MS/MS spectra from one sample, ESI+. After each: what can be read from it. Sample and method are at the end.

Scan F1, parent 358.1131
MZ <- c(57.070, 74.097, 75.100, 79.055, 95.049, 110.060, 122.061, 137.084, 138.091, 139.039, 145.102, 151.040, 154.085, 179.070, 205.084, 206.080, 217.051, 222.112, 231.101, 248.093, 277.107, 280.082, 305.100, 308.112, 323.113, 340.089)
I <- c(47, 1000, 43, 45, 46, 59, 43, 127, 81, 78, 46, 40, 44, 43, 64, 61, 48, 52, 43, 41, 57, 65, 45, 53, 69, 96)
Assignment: Small ions: 139.039 C7H7O3+, 138.091 C8H12NO+, 110.060 C6H8NO+, 74.097 C4H12N+. RT 2.5 min.

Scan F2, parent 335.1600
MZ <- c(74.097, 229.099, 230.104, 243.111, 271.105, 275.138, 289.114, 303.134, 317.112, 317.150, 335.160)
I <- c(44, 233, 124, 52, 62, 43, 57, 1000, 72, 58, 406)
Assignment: Composition C17H23N2O5+; not identified further. RT 2.6 min.

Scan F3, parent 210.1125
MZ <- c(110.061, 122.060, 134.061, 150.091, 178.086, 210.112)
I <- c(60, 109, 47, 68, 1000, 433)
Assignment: Ion C11H16NO3+, likely [M+H]+ of C11H15NO3; structure open. Estimated probability 0.88. RT 2.7 min.
Annotated peaks: 110.061 C6H8NO+ loss of C5H8O2; 122.060 C7H8NO+ loss of C4H8O2; 134.061 C8H8NO+ loss of C3H8O2; 150.091 C9H12NO+ loss of C2H4O2; 178.086 C10H12NO2+ loss of CH4O; 210.112 precursor

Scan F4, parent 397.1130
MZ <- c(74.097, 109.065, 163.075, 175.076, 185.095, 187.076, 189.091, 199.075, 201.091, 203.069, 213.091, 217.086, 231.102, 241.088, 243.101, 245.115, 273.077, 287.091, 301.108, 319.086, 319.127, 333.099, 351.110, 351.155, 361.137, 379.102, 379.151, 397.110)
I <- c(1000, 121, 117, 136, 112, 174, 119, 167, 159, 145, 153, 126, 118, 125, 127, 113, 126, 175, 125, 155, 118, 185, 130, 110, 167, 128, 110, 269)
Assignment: Best ion formula, uncertain: C18H21O10+. RT 2.8 min.

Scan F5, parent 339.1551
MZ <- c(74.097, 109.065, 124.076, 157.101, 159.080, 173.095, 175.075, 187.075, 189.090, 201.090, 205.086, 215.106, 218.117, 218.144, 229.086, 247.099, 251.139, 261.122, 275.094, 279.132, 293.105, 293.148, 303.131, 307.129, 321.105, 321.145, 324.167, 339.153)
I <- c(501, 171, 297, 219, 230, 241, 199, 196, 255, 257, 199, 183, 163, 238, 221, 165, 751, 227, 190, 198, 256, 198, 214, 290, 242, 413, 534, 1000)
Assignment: Precursor loses H2O to 321.145, CH4O to 307.129. Small ions: 124.076 C7H10NO+, 109.065 C7H9O+, 74.097 C4H12N+. RT 2.8 min.

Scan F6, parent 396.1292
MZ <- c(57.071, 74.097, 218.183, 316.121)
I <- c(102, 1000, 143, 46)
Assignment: Tentative formulas, best first: C18H22NO9+, score 0.55. Small ions: 74.097 C4H12N+. RT 2.8 min.

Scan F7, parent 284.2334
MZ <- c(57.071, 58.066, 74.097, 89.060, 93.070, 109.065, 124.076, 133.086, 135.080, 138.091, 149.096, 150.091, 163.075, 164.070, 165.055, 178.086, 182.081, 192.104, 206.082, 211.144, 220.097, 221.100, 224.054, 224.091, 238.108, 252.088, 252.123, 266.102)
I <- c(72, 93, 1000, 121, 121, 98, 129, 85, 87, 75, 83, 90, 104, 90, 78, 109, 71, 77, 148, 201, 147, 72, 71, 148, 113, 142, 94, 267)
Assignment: Tentative formulas, best first: C15H30N3O2+, score 0.14. Small ions: 124.076 C7H10NO+, 109.065 C7H9O+, 93.070 C7H9+, 89.060 C4H9O2+, 74.097 C4H12N+. RT 2.8 min.

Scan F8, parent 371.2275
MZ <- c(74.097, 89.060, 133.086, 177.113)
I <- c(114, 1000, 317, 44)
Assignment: [M+H]+ of C16H34O9, probably Octaethylene glycol, OCCOCCOCCOCCOCCOCCOCCOCCO. Likely class: Organooxygen compounds. Estimated probability 0.89. RT 2.8 min.
Chance of each structure for C16H34O9 [M+H]+: Octaethylene glycol, OCCOCCOCCOCCOCCOCCOCCOCCO: 89%; not listed: 11%
Annotated peaks: 89.060 C4H9O2+ from *CCOCCO; 133.086 C6H13O3+ from *CCOCCOCCO; 177.113 C8H17O4+ from *CCOCCOCCOCCO

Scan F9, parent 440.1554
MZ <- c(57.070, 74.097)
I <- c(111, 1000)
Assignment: Best ion formula, uncertain: C20H26NO10+. This ion alone may not settle the call. Estimated probability 0.79. RT 3.1 min.
Annotated peaks: 57.070 C4H9+; 74.097 C4H12N+

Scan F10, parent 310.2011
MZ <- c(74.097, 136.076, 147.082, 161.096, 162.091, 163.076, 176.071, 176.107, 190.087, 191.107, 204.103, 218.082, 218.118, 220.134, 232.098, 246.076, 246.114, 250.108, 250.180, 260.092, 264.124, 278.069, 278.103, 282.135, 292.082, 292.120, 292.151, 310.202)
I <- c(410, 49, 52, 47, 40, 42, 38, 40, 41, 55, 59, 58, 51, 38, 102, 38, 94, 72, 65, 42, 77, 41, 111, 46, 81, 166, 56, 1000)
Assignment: Best ion formula, uncertain: C17H28NO4+. RT 3.3 min.

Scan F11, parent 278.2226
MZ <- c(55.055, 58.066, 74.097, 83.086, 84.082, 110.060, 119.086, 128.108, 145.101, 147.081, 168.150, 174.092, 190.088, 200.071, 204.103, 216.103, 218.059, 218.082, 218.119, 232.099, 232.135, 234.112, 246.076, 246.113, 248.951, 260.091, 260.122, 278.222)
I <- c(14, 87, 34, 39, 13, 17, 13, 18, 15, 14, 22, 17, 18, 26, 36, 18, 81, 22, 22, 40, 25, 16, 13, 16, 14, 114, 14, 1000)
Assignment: Small ions: 168.150 C9H18N3+, 119.086 C9H11+, 110.060 C6H8NO+, 83.086 C6H11+, 74.097 C4H12N+, 58.066 C3H8N+. RT 3.5 min.

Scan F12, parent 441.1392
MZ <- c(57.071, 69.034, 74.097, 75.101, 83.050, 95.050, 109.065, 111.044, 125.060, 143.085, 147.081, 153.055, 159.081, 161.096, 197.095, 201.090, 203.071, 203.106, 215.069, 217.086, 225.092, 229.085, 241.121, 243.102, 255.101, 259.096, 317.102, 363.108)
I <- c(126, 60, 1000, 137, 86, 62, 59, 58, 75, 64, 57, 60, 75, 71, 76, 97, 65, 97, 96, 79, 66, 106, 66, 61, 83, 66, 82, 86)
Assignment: Small ions: 153.055 C8H9O3+, 125.060 C7H9O2+, 111.044 C6H7O2+, 109.065 C7H9O+, 95.050 C6H7O+, 83.050 C5H7O+, 74.097 C4H12N+, 69.034 C4H5O+, 57.071 C4H9+. RT 3.7 min.

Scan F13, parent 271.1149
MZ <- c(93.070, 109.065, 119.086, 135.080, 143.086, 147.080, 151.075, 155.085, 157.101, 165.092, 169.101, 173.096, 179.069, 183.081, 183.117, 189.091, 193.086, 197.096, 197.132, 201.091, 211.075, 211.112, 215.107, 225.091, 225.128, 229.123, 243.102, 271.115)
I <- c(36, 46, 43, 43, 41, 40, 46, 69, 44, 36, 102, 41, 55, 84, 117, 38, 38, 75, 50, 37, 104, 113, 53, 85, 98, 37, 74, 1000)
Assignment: Composition C11H20NaO6+; not identified further. This ion alone may not settle the call. RT 4.0 min.

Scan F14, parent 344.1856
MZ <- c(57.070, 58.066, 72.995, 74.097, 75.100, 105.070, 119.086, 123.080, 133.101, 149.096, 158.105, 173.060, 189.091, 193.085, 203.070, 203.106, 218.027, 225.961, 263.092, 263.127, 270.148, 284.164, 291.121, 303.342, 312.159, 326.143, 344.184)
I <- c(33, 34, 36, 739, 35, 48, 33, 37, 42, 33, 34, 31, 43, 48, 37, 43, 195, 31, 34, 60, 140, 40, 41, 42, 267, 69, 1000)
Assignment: Small ions: 133.101 C10H13+, 74.097 C4H12N+. RT 4.0 min.

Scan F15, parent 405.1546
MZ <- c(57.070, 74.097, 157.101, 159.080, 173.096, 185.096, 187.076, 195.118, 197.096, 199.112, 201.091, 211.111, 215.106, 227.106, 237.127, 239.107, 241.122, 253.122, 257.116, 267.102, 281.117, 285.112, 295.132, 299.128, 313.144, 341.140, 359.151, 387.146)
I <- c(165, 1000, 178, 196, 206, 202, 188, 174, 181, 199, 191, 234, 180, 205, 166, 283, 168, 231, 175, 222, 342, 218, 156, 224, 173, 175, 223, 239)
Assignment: Ion C21H25O8+, likely [M+H]+ of C21H24O8; structure open. Estimated probability 0.83. RT 4.5 min.
Annotated peaks: 57.070 C4H9+; 157.101 C12H13+; 159.080 C11H11O+; 173.096 C12H13O+; 185.096 C13H13O+; 187.076 C12H11O2+; 195.118 C15H15+; 197.096 C14H13O+; 199.112 C14H15O+; 201.091 C13H13O2+; 215.106 C14H15O2+ loss of C7H10O6; 237.127 C17H17O+ loss of C4H8O7; 239.107 C16H15O2+ loss of C5H10O6; 241.122 C16H17O2+ loss of C5H8O6; 253.122 C17H17O2+ loss of C4H8O6; 267.102 C17H15O3+ loss of C4H10O5; 313.144 C19H21O4+ loss of C2H4O4; 341.140 C20H21O5+ loss of CH2O2 + H2O; 359.151 C20H23O6+ loss of CH2O2; 387.146 C21H23O7+ loss of H2O

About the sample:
Source given for the study: environmental samples
Acquired on: Q Exactive
Setting: CTD cast seawater
Method: LC-MS/MS positive mode, Q Exactive
Material: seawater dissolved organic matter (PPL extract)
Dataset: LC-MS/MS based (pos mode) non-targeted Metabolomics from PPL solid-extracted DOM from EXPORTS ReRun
